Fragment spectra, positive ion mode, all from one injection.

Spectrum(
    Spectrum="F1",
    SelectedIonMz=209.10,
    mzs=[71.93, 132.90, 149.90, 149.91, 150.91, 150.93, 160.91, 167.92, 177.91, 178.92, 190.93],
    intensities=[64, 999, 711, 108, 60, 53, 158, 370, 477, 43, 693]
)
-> Reads as inorganic or metal-containing ion. This scan alone may not settle the call. Observed at 351 s.

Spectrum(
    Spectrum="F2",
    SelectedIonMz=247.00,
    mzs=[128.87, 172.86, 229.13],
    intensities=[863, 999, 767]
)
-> Reads as inorganic or metal-containing ion. This scan alone may not settle the call. Observed at 352 s.

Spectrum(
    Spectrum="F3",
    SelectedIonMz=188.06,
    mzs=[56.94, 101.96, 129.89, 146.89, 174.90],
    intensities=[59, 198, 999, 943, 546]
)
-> Reads as inorganic or metal-containing ion. This scan alone may not settle the call. Observed at 352 s.

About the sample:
Acquired on: ABI Sciex 5600 TripleTOF
Run type: standard
This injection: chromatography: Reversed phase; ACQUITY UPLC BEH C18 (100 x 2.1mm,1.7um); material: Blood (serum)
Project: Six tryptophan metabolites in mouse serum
